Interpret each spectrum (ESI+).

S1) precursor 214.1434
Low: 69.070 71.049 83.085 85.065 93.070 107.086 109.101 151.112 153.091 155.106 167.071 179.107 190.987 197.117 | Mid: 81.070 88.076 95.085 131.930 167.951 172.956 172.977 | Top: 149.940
Ion C11H20NO3+, likely [M+NH4]+ of C11H16O3; structure open. Some main peaks are unassigned, so the spectrum may be mixed. It comes off at 1.5 min.

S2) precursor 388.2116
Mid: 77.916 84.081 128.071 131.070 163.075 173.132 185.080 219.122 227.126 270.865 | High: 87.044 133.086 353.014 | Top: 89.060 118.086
Best ion formula, uncertain: C22H30NO5+. A better scan would help confirm this. It comes off at 1.6 min.
Assigned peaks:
m/z 219.122 C10H19O5+ (loss of C12H11N)
m/z 185.080 C9H13O4+
m/z 173.132 C13H17+
m/z 163.075 C10H11O2+
m/z 131.070 C6H11O3+
m/z 128.071 C6H10NO2+
m/z 118.086 C5H12NO2+
m/z 87.044 C4H7O2+
m/z 84.081 C5H10N+

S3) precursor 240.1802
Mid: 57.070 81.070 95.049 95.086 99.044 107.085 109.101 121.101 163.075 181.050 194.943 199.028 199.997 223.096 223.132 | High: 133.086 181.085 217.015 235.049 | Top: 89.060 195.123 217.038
Ion C10H26NO5+, likely [M+NH4]+ of C10H22O5; structure open. A better scan would help confirm this. It comes off at 1.6 min.
Assigned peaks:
m/z 195.123 C8H19O5+ (loss of C2H7N)
m/z 121.101 C9H13+ (loss of CH13NO5)
m/z 109.101 C8H13+ (loss of C2H13NO5)
m/z 107.085 C8H11+ (loss of C2H15NO5)
m/z 99.044 C5H7O2+ (loss of C5H19NO3)
m/z 95.086 C7H11+ (loss of C3H15NO5)
m/z 95.049 C6H7O+ (loss of C4H19NO4)
m/z 89.060 C4H9O2+ (loss of C6H17NO3)
m/z 81.070 C6H9+ (loss of C4H17NO5)
m/z 57.070 C4H9+ (loss of C6H17NO5)

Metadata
Source given for the study: built environment
Instrument: Q Exactive
Material: metal surface swab
Setting: office building
Surface location: door_handle_labOrOffice
Extract: 50% ethanol
Method: C18 positive ESI Q Exactive Plus
Title: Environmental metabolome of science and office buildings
